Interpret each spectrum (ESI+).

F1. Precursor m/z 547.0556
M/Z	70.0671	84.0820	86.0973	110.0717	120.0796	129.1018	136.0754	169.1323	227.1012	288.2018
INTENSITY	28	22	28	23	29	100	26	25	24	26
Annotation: Small ions: 86.0973 C5H12N+, 84.0820 C5H10N+. Commonly read as 86.0973 (leucine or isoleucine immonium), 84.0820 (lysine or pipecolate immonium), though other structures fit. Observed at 231 s.

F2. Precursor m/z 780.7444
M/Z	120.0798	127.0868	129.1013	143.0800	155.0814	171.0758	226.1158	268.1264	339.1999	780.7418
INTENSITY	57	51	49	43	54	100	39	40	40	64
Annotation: Unknown. Observed at 235 s.

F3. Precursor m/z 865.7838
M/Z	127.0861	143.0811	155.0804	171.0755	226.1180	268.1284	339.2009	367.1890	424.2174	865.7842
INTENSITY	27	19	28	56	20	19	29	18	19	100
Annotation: Small ions: 143.0811 C6H11N2O2+. Observed at 232 s.

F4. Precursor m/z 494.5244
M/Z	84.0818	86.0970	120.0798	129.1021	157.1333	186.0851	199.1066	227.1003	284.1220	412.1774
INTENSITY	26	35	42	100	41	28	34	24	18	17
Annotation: Small ions: 86.0970 C5H12N+, 84.0818 C5H10N+. Commonly read as 86.0970 (leucine or isoleucine immonium), 84.0818 (lysine or pipecolate immonium), though other structures fit. Observed at 229 s.

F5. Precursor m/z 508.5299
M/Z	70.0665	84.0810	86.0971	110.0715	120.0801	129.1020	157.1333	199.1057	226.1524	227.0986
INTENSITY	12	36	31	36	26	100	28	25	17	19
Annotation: Small ions: 86.0971 C5H12N+, 84.0810 C5H10N+. Commonly read as 86.0971 (leucine or isoleucine immonium), 84.0810 (lysine or pipecolate immonium), though other structures fit. Observed at 228 s.

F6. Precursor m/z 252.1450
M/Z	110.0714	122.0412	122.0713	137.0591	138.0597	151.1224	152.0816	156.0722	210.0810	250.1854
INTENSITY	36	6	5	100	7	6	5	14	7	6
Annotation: No confident match or formula. Observed at 239 s.

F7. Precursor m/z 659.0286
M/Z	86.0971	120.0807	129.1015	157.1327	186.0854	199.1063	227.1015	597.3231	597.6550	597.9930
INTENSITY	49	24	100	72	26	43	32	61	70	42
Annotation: Small ions: 120.0807 C8H10N+, 86.0971 C5H12N+. Commonly read as 120.0807 (phenylalanine immonium), 86.0971 (leucine or isoleucine immonium), though other structures fit. Observed at 229 s.

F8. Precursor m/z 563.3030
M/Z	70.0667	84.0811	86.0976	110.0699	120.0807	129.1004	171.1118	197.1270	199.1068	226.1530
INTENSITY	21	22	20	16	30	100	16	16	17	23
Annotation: Small ions: 120.0807 C8H10N+, 86.0976 C5H12N+, 84.0811 C5H10N+. Commonly read as 120.0807 (phenylalanine immonium), 86.0976 (leucine or isoleucine immonium), 84.0811 (lysine or pipecolate immonium), though other structures fit. Observed at 238 s.

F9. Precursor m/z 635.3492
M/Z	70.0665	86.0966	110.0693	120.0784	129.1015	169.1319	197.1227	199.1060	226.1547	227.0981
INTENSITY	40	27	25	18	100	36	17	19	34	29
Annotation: Small ions: 86.0966 C5H12N+. Commonly read as 86.0966 (leucine or isoleucine immonium), though other structures fit. Observed at 228 s.

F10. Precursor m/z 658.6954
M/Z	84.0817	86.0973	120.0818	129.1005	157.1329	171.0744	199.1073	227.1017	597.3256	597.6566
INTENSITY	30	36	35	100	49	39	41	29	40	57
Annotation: Small ions: 120.0818 C8H10N+, 86.0973 C5H12N+, 84.0817 C5H10N+. Commonly read as 120.0818 (phenylalanine immonium), 86.0973 (leucine or isoleucine immonium), 84.0817 (lysine or pipecolate immonium), though other structures fit. Observed at 229 s.

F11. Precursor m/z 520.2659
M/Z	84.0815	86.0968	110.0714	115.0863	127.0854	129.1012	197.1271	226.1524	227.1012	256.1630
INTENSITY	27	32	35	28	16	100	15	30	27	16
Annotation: Small ions: 115.0863 C5H11N2O+, 86.0968 C5H12N+, 84.0815 C5H10N+. Commonly read as 86.0968 (leucine or isoleucine immonium), 84.0815 (lysine or pipecolate immonium), though other structures fit. Observed at 230 s.

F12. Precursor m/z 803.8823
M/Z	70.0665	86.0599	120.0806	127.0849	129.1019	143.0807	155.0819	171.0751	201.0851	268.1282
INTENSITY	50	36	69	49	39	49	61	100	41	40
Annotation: Small ions: 120.0806 C8H10N+, 86.0599 C4H8NO+. Commonly read as 120.0806 (phenylalanine immonium), though other structures fit. Observed at 242 s.

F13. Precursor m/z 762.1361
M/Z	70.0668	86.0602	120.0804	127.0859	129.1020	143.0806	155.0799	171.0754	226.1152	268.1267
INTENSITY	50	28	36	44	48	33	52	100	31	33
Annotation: Small ions: 120.0804 C8H10N+, 86.0602 C4H8NO+. Commonly read as 120.0804 (phenylalanine immonium), though other structures fit. Observed at 231 s.

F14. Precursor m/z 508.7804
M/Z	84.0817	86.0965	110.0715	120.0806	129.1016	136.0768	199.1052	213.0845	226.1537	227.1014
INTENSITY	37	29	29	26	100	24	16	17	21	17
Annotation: Small ions: 136.0768 C8H10NO+, 120.0806 C8H10N+, 86.0965 C5H12N+, 84.0817 C5H10N+. Commonly read as 136.0768 (tyrosine immonium), 120.0806 (phenylalanine immonium), 86.0965 (leucine or isoleucine immonium), though other structures fit. Observed at 230 s.

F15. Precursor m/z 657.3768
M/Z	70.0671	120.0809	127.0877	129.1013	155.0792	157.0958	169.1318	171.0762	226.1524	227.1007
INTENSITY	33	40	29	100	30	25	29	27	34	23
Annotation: Small ions: 127.0877 C6H11N2O+, 120.0809 C8H10N+. Commonly read as 120.0809 (phenylalanine immonium), though other structures fit. Observed at 227 s.

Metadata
Source given for the study: food metagenome
Instrument: maXis
Preparation in this study: Global FoodOmics ethanol extraction; C18 reversed-phase UHPLC; Bruker maXis Impact QTOF, positive polarity data-dependent LC-MS/MS.
Study design: Untargeted LC-MS/MS foodomics survey of many different foods (plants, meats, fish, teas, nuts) extracted with ethanol. Each sample is a different food item, so the design is a catalogue of food types rather than an intervention.
This injection: material: broiler chicken; food type: Chicken_NS_as_to_part_roasted_broiled_or_baked_NS_as_to_skin_eaten; method: C18 RP-UHPLC, positive mode, Bruker maXis Impact; setting: food; extract: ethanol
Title: GFOP - Food subset - Ion Identity Networking
